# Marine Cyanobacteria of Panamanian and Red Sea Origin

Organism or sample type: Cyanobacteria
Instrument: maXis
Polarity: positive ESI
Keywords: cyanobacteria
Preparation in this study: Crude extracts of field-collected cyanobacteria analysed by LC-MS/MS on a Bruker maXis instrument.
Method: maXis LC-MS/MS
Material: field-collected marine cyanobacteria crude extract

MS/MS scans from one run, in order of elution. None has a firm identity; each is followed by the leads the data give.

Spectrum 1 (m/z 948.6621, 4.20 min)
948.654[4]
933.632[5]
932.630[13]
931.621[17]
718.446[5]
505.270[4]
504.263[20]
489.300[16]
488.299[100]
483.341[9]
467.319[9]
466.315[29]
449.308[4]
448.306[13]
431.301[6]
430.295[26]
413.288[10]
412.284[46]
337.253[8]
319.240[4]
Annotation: Tentatively glycocholic acid, CC(CCC(=O)NCC(=O)O)C1CCC2C3C(O)CC4CC(O)CCC4(C)C3CC(O)C12C or a related isomer (C26H43NO6, [2M+NH4]+). Another ion of the same compound would help confirm this.
Peak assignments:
337.253 C24H33O+
931.621 C52H87N2O12+
932.630 C51H86N3O12+
948.654 precursor

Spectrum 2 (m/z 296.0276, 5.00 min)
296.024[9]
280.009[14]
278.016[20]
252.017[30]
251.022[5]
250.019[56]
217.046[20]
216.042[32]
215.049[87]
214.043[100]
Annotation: [M+H]+ of C14H11Cl2NO2, probably Diclofenac, O=C(O)Cc1ccccc1Nc1c(Cl)cccc1Cl. Likely class: Benzene and substituted derivatives.
Peak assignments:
214.043 C13H9ClN+
250.019 C13H10Cl2N+
278.016 C14H10Cl2NO+
296.024 precursor
Possible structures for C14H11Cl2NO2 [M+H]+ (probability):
Diclofenac, O=C(O)Cc1ccccc1Nc1c(Cl)cccc1Cl: 0.86
2-[3-amino-2-(2,6-dichlorophenyl)phenyl]acetic acid, Nc1cccc(CC(=O)O)c1-c1c(Cl)cccc1Cl: 0.05
none of these: 0.09

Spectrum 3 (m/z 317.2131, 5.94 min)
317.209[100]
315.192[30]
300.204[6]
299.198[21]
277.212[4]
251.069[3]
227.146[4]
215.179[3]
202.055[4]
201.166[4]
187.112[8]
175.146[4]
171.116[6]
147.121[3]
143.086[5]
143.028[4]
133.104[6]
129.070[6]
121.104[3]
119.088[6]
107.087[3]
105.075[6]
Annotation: Tentative composition C20H29O3+. This scan alone may not settle the call.

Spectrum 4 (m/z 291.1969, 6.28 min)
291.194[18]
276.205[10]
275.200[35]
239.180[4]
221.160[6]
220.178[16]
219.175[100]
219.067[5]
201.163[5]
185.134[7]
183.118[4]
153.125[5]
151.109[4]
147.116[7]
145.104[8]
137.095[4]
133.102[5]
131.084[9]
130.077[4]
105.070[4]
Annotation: Tentative composition C18H27O3+.
Peak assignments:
105.070 C8H9+
131.084 C10H11+
133.102 C10H13+
137.095 C9H13O+
147.116 C11H15+
185.134 C14H17+
201.163 C15H21+
219.175 C15H23O+
291.194 precursor

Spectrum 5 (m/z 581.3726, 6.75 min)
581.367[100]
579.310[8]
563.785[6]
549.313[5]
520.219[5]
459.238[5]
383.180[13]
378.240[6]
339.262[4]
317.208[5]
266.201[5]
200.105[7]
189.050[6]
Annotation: Tentative composition C30H54NaO9+. This scan alone may not settle the call.

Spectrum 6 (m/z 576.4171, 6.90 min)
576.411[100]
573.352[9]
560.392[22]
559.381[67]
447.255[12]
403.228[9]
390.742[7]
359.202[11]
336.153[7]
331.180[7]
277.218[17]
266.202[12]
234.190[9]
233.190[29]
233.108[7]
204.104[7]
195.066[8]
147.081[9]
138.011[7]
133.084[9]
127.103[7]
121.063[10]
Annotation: Tentatively Anapoe-X-114, CC(C)(C)CC(C)(C)c1ccc(OCCOCCOCCOCCOCCOCCOCCOCCO)cc1 (C30H54O9, [M+NH4]+). This scan alone may not settle the call.
Peak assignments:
121.063 C8H9O+
133.084 C6H13O3+
147.081 C10H11O+
195.066 C10H11O4+
204.104 C12H14NO2+
233.190 C16H25O+
277.218 C18H29O2+
447.255 C22H39O9+
559.381 C30H55O9+
576.411 precursor
Possible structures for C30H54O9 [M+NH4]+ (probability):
Anapoe-X-114, CC(C)(C)CC(C)(C)c1ccc(OCCOCCOCCOCCOCCOCCOCCOCCO)cc1: 0.58
CCCCCCCCc1ccc(OCCOCCOCCOCCOCCOCCOCCOCCO)cc1: 0.03
none of these: 0.39

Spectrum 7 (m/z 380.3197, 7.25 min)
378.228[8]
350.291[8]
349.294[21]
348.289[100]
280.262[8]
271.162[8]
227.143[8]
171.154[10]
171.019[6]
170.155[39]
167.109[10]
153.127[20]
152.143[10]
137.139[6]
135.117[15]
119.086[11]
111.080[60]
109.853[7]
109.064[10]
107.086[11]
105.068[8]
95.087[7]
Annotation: Tentative composition C23H42NO3+.
Peak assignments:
95.087 C7H11+
107.086 C8H11+
109.064 C7H9O+
111.080 C7H11O+
119.086 C9H11+
135.117 C10H15+
152.143 C10H18N+
153.127 C10H17O+
170.155 C10H20NO+
280.262 C18H34NO+
348.289 C22H38NO2+

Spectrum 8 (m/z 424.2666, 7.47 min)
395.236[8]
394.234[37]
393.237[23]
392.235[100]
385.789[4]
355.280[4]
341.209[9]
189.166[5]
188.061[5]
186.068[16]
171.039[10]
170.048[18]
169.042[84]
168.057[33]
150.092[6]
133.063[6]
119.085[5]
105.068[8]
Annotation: Tentatively Malyngamide K, CCCCCCCC(CC=CCCC(=O)NCC(=CCl)C1=CCCCC1=O)OC or a related isomer (C24H38ClNO3, [M+H]+). Likely class: Organooxygen compounds.
Peak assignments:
119.085 C9H11+
133.063 C9H9O+
150.092 C9H12NO+
168.057 C9H11ClN+
169.042 C9H10ClO+
186.068 C9H13ClNO+
189.166 C14H21+
392.235 C23H35ClNO2+
Possible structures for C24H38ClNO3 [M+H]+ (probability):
Malyngamide K, CCCCCCCC(CC=CCCC(=O)NCC(=CCl)C1=CCCCC1=O)OC: 0.54
CCCCCCCC(CC=CCNC(=O)CCC(=CCl)C1=CCCCC1=O)OC: 0.06
none of these: 0.40

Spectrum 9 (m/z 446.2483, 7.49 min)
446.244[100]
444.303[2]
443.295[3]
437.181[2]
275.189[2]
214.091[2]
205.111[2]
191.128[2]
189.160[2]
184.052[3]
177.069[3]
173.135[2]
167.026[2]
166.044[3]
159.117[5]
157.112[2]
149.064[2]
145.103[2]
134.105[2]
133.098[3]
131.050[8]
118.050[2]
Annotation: Tentatively Malyngamide K, CCCCCCCC(CC=CCCC(=O)NCC(=CCl)C1=CCCCC1=O)OC or a related isomer (C24H38ClNO3, [M+Na]+). Another ion of the same compound would help confirm this.
Peak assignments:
118.050 C4H8NO3+
131.050 C9H7O+
145.103 C11H13+
159.117 C12H15+
167.026 C9H8ClO+
446.244 precursor

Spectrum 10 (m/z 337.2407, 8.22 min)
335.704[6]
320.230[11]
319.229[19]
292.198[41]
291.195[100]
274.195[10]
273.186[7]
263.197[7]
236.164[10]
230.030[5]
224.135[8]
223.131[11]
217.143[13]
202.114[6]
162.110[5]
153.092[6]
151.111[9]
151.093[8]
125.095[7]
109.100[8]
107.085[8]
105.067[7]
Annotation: Tentative composition C20H33O4+.
Peak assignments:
107.085 C8H11+
109.100 C8H13+
125.095 C8H13O+
151.111 C10H15O+
153.092 C9H13O2+
217.143 C11H21O4+
223.131 C13H19O3+
273.186 C18H25O2+
291.195 C18H27O3+
319.229 C20H31O3+

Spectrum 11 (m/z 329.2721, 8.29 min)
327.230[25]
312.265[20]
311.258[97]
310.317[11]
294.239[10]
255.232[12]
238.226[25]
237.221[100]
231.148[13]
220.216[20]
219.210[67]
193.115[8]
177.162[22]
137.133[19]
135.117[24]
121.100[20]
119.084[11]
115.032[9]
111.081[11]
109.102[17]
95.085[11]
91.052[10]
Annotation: Tentatively the lipid MG 16:1 (C19H36O4, [M+H]+).
Peak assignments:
95.085 C7H11+
109.102 C8H13+
111.081 C7H11O+
119.084 C9H11+
121.100 C9H13+
135.117 C10H15+
137.133 C10H17+
177.162 C13H21+
219.210 C16H27+
237.221 C16H29O+
255.232 C16H31O2+
311.258 C19H35O3+

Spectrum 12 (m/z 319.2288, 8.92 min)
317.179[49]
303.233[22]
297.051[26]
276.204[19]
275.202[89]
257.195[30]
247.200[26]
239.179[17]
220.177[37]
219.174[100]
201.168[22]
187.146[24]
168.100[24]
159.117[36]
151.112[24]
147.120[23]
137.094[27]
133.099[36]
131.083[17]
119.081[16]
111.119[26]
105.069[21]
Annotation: Tentative composition C20H31O3+. This scan alone may not settle the call.

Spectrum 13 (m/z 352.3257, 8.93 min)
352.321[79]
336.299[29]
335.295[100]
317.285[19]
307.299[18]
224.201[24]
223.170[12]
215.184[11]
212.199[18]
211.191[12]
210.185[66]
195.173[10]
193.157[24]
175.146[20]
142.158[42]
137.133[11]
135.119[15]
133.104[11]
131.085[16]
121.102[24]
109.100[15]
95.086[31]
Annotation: Likely formula C22H41NO2 ([M+H]+, ion C22H42NO2+).
Peak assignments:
95.086 C7H11+
109.100 C8H13+
121.102 C9H13+
131.085 C10H11+
137.133 C10H17+
142.158 C9H20N+
175.146 C13H19+
193.157 C13H21O+
195.173 C13H23O+
210.185 C13H24NO+
212.199 C13H26NO+
223.170 C14H23O2+
224.201 C14H26NO+
307.299 C21H39O+
317.285 C22H37O+
335.295 C22H39O2+
352.321 precursor

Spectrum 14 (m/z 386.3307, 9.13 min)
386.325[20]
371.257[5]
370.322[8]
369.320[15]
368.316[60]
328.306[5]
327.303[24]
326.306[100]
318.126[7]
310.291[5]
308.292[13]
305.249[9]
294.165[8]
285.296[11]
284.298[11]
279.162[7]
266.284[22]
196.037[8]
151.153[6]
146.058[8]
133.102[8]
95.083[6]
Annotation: The ion is C22H44NO4+. Likely class: Carboxylic acids and derivatives. This scan alone may not settle the call.
Peak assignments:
133.102 C10H13+
266.284 C18H36N+
284.298 C18H38NO+
305.249 C20H33O2+
308.292 C20H38NO+
326.306 C20H40NO2+
368.316 C22H42NO3+
386.325 precursor

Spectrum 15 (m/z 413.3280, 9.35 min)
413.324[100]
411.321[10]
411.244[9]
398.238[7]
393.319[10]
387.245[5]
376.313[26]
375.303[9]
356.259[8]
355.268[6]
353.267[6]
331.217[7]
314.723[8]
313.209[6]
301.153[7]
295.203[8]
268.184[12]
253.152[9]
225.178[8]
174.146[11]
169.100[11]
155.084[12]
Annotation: Tentative composition C22H46NaO5+. Another ion of the same compound would help confirm this.

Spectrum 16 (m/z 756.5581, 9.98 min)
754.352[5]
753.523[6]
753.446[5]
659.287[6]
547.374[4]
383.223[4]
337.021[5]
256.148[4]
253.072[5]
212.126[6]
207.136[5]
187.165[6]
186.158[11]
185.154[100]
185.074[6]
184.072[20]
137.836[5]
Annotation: Tentatively the lipid PC 34:3 (C42H79NO8P, [M]+). This scan alone may not settle the call.
Peak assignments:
184.072 C5H15NO4P+
185.154 C11H21O2+
207.136 C13H19O2+
212.126 C11H18NO3+
547.374 C29H56O7P+

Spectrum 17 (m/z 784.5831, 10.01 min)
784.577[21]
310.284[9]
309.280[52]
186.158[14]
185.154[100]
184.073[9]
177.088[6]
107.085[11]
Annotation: Tentative composition C44H83NO8P+.
Peak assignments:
107.085 C8H11+
184.073 C5H15NO4P+
185.154 C11H21O2+
309.280 C20H37O2+
784.577 precursor

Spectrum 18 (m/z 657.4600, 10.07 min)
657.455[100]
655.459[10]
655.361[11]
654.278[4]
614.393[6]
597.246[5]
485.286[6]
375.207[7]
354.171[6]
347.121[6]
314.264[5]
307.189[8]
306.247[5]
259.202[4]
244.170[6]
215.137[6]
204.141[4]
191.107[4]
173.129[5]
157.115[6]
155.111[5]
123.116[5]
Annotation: Tentative composition C36H65O10+. This scan alone may not settle the call.

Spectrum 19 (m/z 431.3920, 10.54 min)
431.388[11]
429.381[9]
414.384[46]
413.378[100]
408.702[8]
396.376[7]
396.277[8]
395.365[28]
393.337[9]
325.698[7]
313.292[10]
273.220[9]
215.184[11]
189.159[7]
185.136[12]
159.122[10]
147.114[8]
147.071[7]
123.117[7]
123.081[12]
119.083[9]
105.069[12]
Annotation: Tentative composition C29H51O2+.
Peak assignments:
105.069 C8H9+
123.081 C8H11O+
123.117 C9H15+
273.220 C19H29O+
313.292 C23H37+
395.365 C29H47+
413.378 C29H49O+

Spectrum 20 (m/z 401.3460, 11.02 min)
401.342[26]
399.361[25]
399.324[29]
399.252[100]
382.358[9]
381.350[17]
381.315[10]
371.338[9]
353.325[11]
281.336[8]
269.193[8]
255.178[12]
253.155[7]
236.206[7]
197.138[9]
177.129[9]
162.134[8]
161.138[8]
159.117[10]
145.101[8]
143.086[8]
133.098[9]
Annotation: Tentative composition C27H45O2+. This scan alone may not settle the call. Much of the strong signal is not assigned to this ion.

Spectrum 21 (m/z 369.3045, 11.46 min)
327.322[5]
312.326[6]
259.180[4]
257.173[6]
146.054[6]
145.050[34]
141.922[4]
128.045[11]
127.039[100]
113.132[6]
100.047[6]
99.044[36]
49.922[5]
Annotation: Likely formula C22H40O4 ([M+H]+, ion C22H41O4+).
Peak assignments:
99.044 C5H7O2+
113.132 C8H17+
127.039 C6H7O3+
145.050 C6H9O4+
257.173 C14H25O4+

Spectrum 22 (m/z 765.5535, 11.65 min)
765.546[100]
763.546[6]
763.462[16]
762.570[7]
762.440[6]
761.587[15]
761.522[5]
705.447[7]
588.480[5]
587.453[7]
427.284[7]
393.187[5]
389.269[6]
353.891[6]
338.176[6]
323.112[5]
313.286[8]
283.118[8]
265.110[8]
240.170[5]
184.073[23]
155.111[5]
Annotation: Tentatively the lipid SM 38:6;O3 (C43H78N2O7P, [M]+).
Peak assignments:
184.073 C5H15NO4P+
240.170 C10H27NO3P+
765.546 precursor
